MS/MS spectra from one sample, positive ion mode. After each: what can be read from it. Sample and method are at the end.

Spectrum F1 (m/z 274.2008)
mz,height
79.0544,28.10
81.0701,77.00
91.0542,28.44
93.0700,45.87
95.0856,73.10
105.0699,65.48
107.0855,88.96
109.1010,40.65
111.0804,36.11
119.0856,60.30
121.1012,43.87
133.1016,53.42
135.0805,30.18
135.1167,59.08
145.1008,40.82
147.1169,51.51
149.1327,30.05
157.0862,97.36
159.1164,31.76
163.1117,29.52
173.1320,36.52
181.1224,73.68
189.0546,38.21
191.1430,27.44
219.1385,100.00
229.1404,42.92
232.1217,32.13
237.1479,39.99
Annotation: Likely formula C14H24O4 ([M+NH4]+, ion C14H28NO4+). RT 206 s.
Peaks:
79.0544 = C6H7+
81.0701 = C6H9+
91.0542 = C7H7+
93.0700 = C7H9+
95.0856 = C7H11+
105.0699 = C8H9+
107.0855 = C8H11+
109.1010 = C8H13+
111.0804 = C7H11O+
119.0856 = C9H11+
135.0805 = C9H11O+
135.1167 = C10H15+
149.1327 = C11H17+
157.0862 = C8H13O3+
159.1164 = C12H15+
163.1117 = C11H15O+
173.1320 = C13H17+
181.1224 = C11H17O2+ (loss of C3H11NO2)
191.1430 = C13H19O+ (loss of CH9NO3)

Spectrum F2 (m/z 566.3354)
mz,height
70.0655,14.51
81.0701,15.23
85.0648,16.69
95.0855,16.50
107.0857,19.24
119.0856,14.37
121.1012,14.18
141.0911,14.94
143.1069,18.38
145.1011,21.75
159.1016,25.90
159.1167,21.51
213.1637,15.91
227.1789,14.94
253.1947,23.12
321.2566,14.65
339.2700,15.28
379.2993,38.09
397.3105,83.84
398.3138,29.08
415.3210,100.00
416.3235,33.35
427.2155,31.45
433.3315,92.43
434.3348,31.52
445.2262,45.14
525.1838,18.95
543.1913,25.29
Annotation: Ion formula probably C27H52NO9S+. RT 208 s.

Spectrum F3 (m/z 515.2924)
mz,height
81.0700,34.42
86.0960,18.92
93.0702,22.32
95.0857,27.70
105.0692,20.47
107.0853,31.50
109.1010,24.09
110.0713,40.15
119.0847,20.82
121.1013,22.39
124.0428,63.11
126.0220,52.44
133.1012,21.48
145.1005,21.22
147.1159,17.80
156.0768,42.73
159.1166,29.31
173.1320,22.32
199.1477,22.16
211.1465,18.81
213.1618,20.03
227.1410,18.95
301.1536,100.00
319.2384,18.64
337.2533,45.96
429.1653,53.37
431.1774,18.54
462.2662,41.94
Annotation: Fragments with one fitting formula: 173.1320 C13H17+, 159.1166 C12H15+, 119.0847 C9H11+, 109.1010 C8H13+, 107.0853 C8H11+, 105.0692 C8H9+, 95.0857 C7H11+, 93.0702 C7H9+, 86.0960 C5H12N+, 81.0700 C6H9+. RT 207 s.

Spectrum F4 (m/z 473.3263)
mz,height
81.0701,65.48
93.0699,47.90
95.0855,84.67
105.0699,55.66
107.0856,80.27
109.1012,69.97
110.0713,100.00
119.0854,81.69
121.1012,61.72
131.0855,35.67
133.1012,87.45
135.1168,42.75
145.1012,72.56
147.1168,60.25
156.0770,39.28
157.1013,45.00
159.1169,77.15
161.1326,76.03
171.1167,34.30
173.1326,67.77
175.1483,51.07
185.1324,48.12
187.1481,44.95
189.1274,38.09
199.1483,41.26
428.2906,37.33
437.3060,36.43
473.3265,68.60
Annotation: Composition C29H45O5+; not identified further. RT 206 s.
Peaks:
81.0701 = C6H9+
93.0699 = C7H9+
95.0855 = C7H11+
105.0699 = C8H9+
107.0856 = C8H11+
109.1012 = C8H13+
119.0854 = C9H11+
131.0855 = C10H11+
135.1168 = C10H15+
157.1013 = C12H13+
159.1169 = C12H15+
161.1326 = C12H17+
171.1167 = C13H15+
173.1326 = C13H17+
175.1483 = C13H19+
185.1324 = C14H17+
187.1481 = C14H19+
189.1274 = C13H17O+
199.1483 = C15H19+
428.2906 = C27H40O4+•
437.3060 = C29H41O3+ (loss of 2 H2O)
473.3265 = precursor

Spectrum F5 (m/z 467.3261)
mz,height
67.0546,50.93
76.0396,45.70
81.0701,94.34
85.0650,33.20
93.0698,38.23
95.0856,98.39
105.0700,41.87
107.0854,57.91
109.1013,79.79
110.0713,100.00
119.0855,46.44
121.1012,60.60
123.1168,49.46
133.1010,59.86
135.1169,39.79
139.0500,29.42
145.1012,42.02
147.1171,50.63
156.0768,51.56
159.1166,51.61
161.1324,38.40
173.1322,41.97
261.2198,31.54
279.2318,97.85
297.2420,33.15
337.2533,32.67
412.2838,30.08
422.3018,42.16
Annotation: Fragments with one fitting formula: 173.1322 C13H17+, 161.1324 C12H17+, 159.1166 C12H15+, 139.0500 C6H7N2O2+, 135.1169 C10H15+, 123.1168 C9H15+, 119.0855 C9H11+, 109.1013 C8H13+, 107.0854 C8H11+, 105.0700 C8H9+, 95.0856 C7H11+, 93.0698 C7H9+, 81.0701 C6H9+, 76.0396 C2H6NO2+, 67.0546 C5H7+. RT 205 s.

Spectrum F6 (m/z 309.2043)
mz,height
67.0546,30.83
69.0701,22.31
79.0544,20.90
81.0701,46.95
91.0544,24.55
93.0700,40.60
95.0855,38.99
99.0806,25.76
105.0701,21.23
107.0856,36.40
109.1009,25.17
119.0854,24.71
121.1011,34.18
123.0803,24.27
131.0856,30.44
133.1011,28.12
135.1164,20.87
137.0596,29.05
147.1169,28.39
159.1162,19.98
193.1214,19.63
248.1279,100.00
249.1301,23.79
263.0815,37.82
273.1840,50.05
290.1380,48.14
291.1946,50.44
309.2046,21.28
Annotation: Composition C18H29O4+; not identified further. A better scan would help confirm this. RT 205 s.
Peaks:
67.0546 = C5H7+
69.0701 = C5H9+
79.0544 = C6H7+
81.0701 = C6H9+
91.0544 = C7H7+
93.0700 = C7H9+
95.0855 = C7H11+
99.0806 = C6H11O+
105.0701 = C8H9+
107.0856 = C8H11+
109.1009 = C8H13+
119.0854 = C9H11+
123.0803 = C8H11O+
131.0856 = C10H11+
135.1164 = C10H15+
137.0596 = C8H9O2+
159.1162 = C12H15+
193.1214 = C12H17O2+
273.1840 = C18H25O2+ (loss of 2 H2O)
291.1946 = C18H27O3+ (loss of H2O)
309.2046 = precursor

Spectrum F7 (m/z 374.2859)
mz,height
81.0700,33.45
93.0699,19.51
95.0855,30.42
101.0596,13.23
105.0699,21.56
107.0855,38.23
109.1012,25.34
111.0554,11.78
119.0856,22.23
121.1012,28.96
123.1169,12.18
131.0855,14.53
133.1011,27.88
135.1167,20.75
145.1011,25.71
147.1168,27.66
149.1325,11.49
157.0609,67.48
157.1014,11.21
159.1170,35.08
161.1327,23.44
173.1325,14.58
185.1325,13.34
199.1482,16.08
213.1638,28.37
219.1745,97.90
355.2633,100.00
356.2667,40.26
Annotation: Fragments with one fitting formula: 173.1325 C13H17+, 161.1327 C12H17+, 159.1170 C12H15+, 157.1014 C12H13+, 157.0609 C6H9N2O3+, 149.1325 C11H17+, 135.1167 C10H15+, 131.0855 C10H11+, 123.1169 C9H15+, 119.0856 C9H11+, 111.0554 C5H7N2O+, 109.1012 C8H13+, 107.0855 C8H11+, 105.0699 C8H9+, 95.0855 C7H11+, 93.0699 C7H9+, 81.0700 C6H9+. RT 207 s.

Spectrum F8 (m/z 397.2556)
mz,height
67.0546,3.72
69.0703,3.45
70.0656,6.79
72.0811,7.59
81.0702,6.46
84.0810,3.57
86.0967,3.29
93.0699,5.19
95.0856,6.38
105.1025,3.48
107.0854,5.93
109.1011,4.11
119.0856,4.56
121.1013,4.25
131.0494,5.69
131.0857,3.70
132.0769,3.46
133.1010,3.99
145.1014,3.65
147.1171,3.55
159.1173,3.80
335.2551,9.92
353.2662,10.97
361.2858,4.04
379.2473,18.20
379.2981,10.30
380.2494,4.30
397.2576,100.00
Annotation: Mass differences fit CO2 to 353.2662. Fragments with one fitting formula: 159.1173 C12H15+, 131.0857 C10H11+, 119.0856 C9H11+, 109.1011 C8H13+, 107.0854 C8H11+, 105.1025 C4H13N2O+, 95.0856 C7H11+, 93.0699 C7H9+, 86.0967 C5H12N+, 84.0810 C5H10N+, 81.0702 C6H9+, 72.0811 C4H10N+, 70.0656 C4H8N+, 69.0703 C5H9+, 67.0546 C5H7+. RT 205 s.

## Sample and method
Organism: Mus musculus
Mass spectrometer: Q Exactive
Preparation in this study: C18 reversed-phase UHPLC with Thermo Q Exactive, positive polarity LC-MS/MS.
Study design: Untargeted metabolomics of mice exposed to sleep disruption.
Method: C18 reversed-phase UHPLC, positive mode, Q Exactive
Treatment: sleep disruption (group not specified)
Strain: C57BL/6N
Title: ONR MouseStudy
Keywords: Sleep disruption
Repository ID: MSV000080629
